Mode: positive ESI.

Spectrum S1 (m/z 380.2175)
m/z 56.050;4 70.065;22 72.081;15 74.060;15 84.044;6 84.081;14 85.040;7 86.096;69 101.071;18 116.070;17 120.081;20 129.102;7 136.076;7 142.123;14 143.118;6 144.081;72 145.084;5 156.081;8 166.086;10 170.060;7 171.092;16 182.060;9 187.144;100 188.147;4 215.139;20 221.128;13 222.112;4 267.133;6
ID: [M+H]+ of C19H29N3O5; a weak lead is Thr-Ile-Phe, CCC(C)C(NC(=O)C(N)C(C)O)C(=O)NC(Cc1ccccc1)C(=O)O or something close to it. Likely class: Polypeptides. Estimated probability 0.52. Observed at 2.8 min.
Structure candidates for C19H29N3O5 [M+H]+, most likely first: 44% Thr-Ile-Phe, CCC(C)C(NC(=O)C(N)C(C)O)C(=O)NC(Cc1ccccc1)C(=O)O | 7% Thr-Leu-Phe, CC(C)CC(NC(=O)C(N)C(C)O)C(=O)NC(Cc1ccccc1)C(=O)O | 49% not listed
Assigned peaks: 56.050 = C3H6N+ | 70.065 = C4H8N+ | 72.081 = C4H10N+ | 74.060 = C3H8NO+ | 84.044 = C4H6NO+ | 84.081 = C5H10N+ | 85.040 = C3H5N2O+ | 86.096 = C5H12N+ | 101.071 = C4H9N2O+ | 116.070 = C5H10NO2+ | 120.081 = C8H10N+ | 129.102 = C6H13N2O+ | 136.076 = C8H10NO+ | 142.123 = C8H16NO+ | 143.118 = C7H15N2O+ | 144.081 = C10H10N+ | 156.081 = C11H10N+ | 166.086 = C9H12NO2+ | 170.060 = C11H8NO+ | 171.092 = C11H11N2+ | 182.060 = C12H8NO+ | 187.144 = C9H19N2O2+ | 215.139 = C10H19N2O3+ | 221.128 = C12H17N2O2+ | 267.133 = C13H19N2O4+

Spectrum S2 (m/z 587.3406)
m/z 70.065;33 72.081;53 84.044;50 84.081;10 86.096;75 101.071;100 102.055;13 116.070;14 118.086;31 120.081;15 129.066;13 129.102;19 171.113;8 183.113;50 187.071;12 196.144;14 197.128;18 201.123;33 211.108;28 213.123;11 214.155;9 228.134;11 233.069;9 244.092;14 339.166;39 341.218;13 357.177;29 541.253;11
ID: Likely formula C26H46N6O9 ([M+H]+, ion C26H47N6O9+). Estimated probability 0.79. Observed at 2.8 min.
Assigned peaks: 70.065 = C4H8N+ | 72.081 = C4H10N+ | 84.044 = C4H6NO+ | 84.081 = C5H10N+ | 86.096 = C5H12N+ | 101.071 = C4H9N2O+ | 102.055 = C4H8NO2+ | 116.070 = C5H10NO2+ | 118.086 = C5H12NO2+ | 120.081 = C8H10N+ | 129.066 = C5H9N2O2+ | 129.102 = C6H13N2O+ | 171.113 = C8H15N2O2+ | 183.113 = C9H15N2O2+ | 187.071 = C7H11N2O4+ | 196.144 = C10H18N3O+ | 197.128 = C10H17N2O2+ | 201.123 = C9H17N2O3+ | 211.108 = C10H15N2O3+ | 213.123 = C10H17N2O3+ | 214.155 = C10H20N3O2+ | 228.134 = C10H18N3O3+ | 244.092 = C9H14N3O5+ | 357.177 = C15H25N4O6+

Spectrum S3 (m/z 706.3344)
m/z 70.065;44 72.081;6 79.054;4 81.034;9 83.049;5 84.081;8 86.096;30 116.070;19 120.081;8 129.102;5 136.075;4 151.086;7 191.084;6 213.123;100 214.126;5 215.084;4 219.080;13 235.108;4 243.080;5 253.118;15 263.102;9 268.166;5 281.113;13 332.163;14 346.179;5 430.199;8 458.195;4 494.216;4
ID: Low-mass fragments fit 151.086 C8H11N2O+, 120.081 C8H10N+, 116.070 C5H10NO2+, 86.096 C5H12N+, 84.081 C5H10N+, 81.034 C5H5O+, 72.081 C4H10N+, 70.065 C4H8N+. Commonly read as 86.096 (leucine or isoleucine immonium), 70.065 (proline immonium), though other structures fit. No confident formula. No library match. Observed at 2.9 min.

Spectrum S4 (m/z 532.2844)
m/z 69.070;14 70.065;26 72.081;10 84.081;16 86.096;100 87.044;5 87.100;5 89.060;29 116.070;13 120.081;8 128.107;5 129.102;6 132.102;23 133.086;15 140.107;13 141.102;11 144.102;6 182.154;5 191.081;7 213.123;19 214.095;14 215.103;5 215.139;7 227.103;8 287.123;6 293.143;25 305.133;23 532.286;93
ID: Low-mass fragments fit 144.102 C7H14NO2+, 140.107 C8H14NO+, 133.086 C6H13O3+, 132.102 C6H14NO2+, 128.107 C7H14NO+, 120.081 C8H10N+, 116.070 C5H10NO2+, 89.060 C4H9O2+, 86.096 C5H12N+, 84.081 C5H10N+, 72.081 C4H10N+, 70.065 C4H8N+, 69.070 C5H9+. Commonly read as 133.086 (polyethylene glycol unit), 89.060 (polyethylene glycol unit), 86.096 (leucine or isoleucine immonium), though other structures fit. No confident formula. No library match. Observed at 2.9 min.

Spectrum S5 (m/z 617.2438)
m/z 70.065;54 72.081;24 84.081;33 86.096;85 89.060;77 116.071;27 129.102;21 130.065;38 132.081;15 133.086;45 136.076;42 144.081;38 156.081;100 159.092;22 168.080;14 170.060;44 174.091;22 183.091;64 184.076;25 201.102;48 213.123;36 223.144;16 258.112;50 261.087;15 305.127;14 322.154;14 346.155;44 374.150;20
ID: Low-mass fragments fit 159.092 C10H11N2+, 156.081 C11H10N+, 144.081 C10H10N+, 136.076 C8H10NO+, 133.086 C6H13O3+, 132.081 C9H10N+, 130.065 C9H8N+, 129.102 C6H13N2O+, 116.071 C5H10NO2+, 89.060 C4H9O2+, 86.096 C5H12N+, 84.081 C5H10N+, 72.081 C4H10N+, 70.065 C4H8N+. Commonly read as 159.092 (tryptophan immonium), 136.076 (tyrosine immonium), 133.086 (polyethylene glycol unit), though other structures fit. No confident formula. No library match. Observed at 2.9 min.

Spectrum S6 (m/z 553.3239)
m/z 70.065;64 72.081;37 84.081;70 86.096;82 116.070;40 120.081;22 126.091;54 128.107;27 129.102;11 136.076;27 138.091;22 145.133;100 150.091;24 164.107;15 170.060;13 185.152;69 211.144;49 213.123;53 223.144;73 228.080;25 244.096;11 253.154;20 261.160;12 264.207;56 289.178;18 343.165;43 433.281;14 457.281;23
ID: Low-mass fragments fit 164.107 C10H14NO+, 150.091 C9H12NO+, 145.133 C7H17N2O+, 138.091 C8H12NO+, 136.076 C8H10NO+, 129.102 C6H13N2O+, 128.107 C7H14NO+, 126.091 C7H12NO+, 120.081 C8H10N+, 116.070 C5H10NO2+, 86.096 C5H12N+, 84.081 C5H10N+, 72.081 C4H10N+, 70.065 C4H8N+. Commonly read as 136.076 (tyrosine immonium), 120.081 (phenylalanine immonium), 86.096 (leucine or isoleucine immonium), though other structures fit. No confident formula. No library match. Observed at 3.0 min.

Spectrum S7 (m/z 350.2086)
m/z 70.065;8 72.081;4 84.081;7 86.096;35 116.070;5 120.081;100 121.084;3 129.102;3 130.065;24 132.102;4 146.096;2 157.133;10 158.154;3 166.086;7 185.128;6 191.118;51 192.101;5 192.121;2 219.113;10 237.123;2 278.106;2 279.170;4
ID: [M+H]+ of C18H27N3O4; a weak lead is Ala-Phe-Ile, CCC(C)C(NC(=O)C(Cc1ccccc1)NC(=O)C(C)N)C(=O)O or something close to it. Estimated probability 0.51. Observed at 3.0 min.
Structure candidates for C18H27N3O4 [M+H]+, most likely first: 16% Ala-Phe-Leu, CC(C)CC(NC(=O)C(Cc1ccccc1)NC(=O)C(C)N)C(=O)O | 12% Ala-Phe-Ile, CCC(C)C(NC(=O)C(Cc1ccccc1)NC(=O)C(C)N)C(=O)O | 72% not listed
Assigned peaks: 70.065 = C4H8N+ | 84.081 = C5H10N+ | 86.096 = C5H12N+ | 116.070 = C5H10NO2+ | 120.081 = C8H10N+ | 130.065 = C9H8N+ | 157.133 = C8H17N2O+ | 166.086 = C9H12NO2+ | 185.128 = C9H17N2O2+ | 191.118 = C11H15N2O+ | 192.101 = C11H14NO2+ | 219.113 = C12H15N2O2+

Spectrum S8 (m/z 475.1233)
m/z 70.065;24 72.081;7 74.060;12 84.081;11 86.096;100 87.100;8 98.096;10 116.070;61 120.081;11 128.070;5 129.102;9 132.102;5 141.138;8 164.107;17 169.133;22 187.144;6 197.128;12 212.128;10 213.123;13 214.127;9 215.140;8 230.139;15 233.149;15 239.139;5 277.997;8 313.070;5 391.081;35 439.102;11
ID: Neutral losses: 2 H2O to 439.102. Low-mass fragments fit 169.133 C9H17N2O+, 164.107 C10H14NO+, 141.138 C8H17N2+, 132.102 C6H14NO2+, 128.070 C6H10NO2+, 120.081 C8H10N+, 116.070 C5H10NO2+, 98.096 C6H12N+, 86.096 C5H12N+, 84.081 C5H10N+, 74.060 C3H8NO+, 72.081 C4H10N+, 70.065 C4H8N+. Commonly read as 86.096 (leucine or isoleucine immonium), 70.065 (proline immonium), though other structures fit. Formula candidates: C16H23N6O9S+ (score 0.28, explains 100%). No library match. Observed at 3.0 min.

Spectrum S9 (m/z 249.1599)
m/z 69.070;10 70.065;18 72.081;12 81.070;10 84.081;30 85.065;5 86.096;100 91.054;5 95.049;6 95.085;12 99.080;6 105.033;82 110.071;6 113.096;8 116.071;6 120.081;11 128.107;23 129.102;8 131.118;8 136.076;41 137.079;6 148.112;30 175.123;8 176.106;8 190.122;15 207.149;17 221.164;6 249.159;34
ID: Neutral losses: C2H2O to 207.149. Low-mass fragments fit 148.112 C10H14N+, 136.076 C8H10NO+, 129.102 C6H13N2O+, 128.107 C7H14NO+, 120.081 C8H10N+, 116.071 C5H10NO2+, 113.096 C7H13O+, 99.080 C6H11O+, 95.085 C7H11+, 95.049 C6H7O+, 91.054 C7H7+, 86.096 C5H12N+, 85.065 C5H9O+, 84.081 C5H10N+, 81.070 C6H9+, 72.081 C4H10N+, 70.065 C4H8N+, 69.070 C5H9+. Commonly read as 136.076 (tyrosine immonium), 86.096 (leucine or isoleucine immonium), 84.081 (lysine or pipecolate immonium), though other structures fit. Formula candidates: C14H21N2O2+ (score 0.36, explains 97%). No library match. Observed at 3.0 min.

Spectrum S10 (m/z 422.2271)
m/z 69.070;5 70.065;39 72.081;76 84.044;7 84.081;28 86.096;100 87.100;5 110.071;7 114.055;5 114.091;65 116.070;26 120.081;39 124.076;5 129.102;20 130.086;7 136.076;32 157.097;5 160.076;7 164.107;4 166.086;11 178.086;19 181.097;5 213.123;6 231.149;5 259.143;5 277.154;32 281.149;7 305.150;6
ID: Low-mass fragments fit 136.076 C8H10NO+, 130.086 C6H12NO2+, 129.102 C6H13N2O+, 120.081 C8H10N+, 116.070 C5H10NO2+, 114.091 C6H12NO+, 110.071 C5H8N3+, 86.096 C5H12N+, 84.081 C5H10N+, 84.044 C4H6NO+, 72.081 C4H10N+, 70.065 C4H8N+, 69.070 C5H9+. Commonly read as 136.076 (tyrosine immonium), 120.081 (phenylalanine immonium), 86.096 (leucine or isoleucine immonium), though other structures fit. Formula candidates: C21H32N3O6+ (score 0.28, explains 100%). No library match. Observed at 3.0 min.

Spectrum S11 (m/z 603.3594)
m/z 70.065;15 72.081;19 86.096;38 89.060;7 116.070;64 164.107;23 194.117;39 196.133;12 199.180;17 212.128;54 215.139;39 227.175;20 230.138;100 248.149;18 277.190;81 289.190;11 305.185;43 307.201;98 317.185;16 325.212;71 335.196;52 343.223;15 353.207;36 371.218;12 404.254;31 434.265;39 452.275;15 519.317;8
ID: Low-mass fragments fit 164.107 C10H14NO+, 116.070 C5H10NO2+, 89.060 C4H9O2+, 86.096 C5H12N+, 72.081 C4H10N+, 70.065 C4H8N+. Commonly read as 86.096 (leucine or isoleucine immonium), though other structures fit. No confident formula. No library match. Observed at 3.0 min.

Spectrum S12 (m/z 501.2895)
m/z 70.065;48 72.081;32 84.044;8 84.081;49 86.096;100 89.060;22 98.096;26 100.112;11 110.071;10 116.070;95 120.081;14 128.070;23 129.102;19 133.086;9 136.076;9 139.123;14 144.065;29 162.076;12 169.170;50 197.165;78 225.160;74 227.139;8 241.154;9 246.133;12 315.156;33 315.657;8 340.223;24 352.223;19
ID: Low-mass fragments fit 169.170 C10H21N2+, 144.065 C6H10NO3+, 139.123 C8H15N2+, 136.076 C8H10NO+, 133.086 C6H13O3+, 129.102 C6H13N2O+, 120.081 C8H10N+, 116.070 C5H10NO2+, 110.071 C5H8N3+, 100.112 C6H14N+, 98.096 C6H12N+, 89.060 C4H9O2+, 86.096 C5H12N+, 84.081 C5H10N+, 84.044 C4H6NO+, 72.081 C4H10N+, 70.065 C4H8N+. Commonly read as 89.060 (polyethylene glycol unit), 86.096 (leucine or isoleucine immonium), 84.081 (lysine or pipecolate immonium), though other structures fit. No confident formula. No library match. Observed at 3.0 min.

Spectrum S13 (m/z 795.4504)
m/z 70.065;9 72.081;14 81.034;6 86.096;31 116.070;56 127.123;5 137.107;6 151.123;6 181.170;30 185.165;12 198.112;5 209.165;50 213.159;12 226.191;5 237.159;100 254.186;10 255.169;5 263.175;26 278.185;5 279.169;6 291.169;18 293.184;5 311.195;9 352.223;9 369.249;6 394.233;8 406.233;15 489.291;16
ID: Low-mass fragments fit 151.123 C9H15N2+, 137.107 C8H13N2+, 127.123 C7H15N2+, 116.070 C5H10NO2+, 86.096 C5H12N+, 81.034 C5H5O+, 72.081 C4H10N+, 70.065 C4H8N+. Commonly read as 86.096 (leucine or isoleucine immonium), though other structures fit. No confident formula. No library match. Observed at 3.0 min.

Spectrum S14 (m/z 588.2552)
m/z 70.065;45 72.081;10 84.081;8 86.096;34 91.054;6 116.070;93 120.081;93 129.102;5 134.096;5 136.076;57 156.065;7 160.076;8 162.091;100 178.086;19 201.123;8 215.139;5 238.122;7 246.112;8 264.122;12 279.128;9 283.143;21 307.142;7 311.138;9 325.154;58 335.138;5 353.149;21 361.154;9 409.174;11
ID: Low-mass fragments fit 156.065 C7H10NO3+, 136.076 C8H10NO+, 120.081 C8H10N+, 116.070 C5H10NO2+, 91.054 C7H7+, 86.096 C5H12N+, 84.081 C5H10N+, 72.081 C4H10N+, 70.065 C4H8N+. Commonly read as 136.076 (tyrosine immonium), 120.081 (phenylalanine immonium), 86.096 (leucine or isoleucine immonium), though other structures fit. No confident formula. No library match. Observed at 3.1 min.

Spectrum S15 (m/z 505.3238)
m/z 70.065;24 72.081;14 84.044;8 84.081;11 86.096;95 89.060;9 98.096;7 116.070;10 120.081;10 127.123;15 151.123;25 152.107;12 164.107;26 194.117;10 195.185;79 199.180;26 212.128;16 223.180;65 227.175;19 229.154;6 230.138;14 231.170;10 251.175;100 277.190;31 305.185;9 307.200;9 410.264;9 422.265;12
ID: Low-mass fragments fit 152.107 C9H14NO+, 151.123 C9H15N2+, 127.123 C7H15N2+, 120.081 C8H10N+, 116.070 C5H10NO2+, 98.096 C6H12N+, 89.060 C4H9O2+, 86.096 C5H12N+, 84.081 C5H10N+, 84.044 C4H6NO+, 72.081 C4H10N+, 70.065 C4H8N+. Commonly read as 86.096 (leucine or isoleucine immonium), 70.065 (proline immonium), though other structures fit. No confident formula. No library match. Observed at 3.1 min.

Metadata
Source: Homo sapiens
Instrument: Q Exactive
Study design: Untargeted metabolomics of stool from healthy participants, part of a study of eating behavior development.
Method: C18 RP-UHPLC, Q Exactive, positive mode
Material: stool
Extract: ethanol-water (9:1)
Clinical group: healthy
Study: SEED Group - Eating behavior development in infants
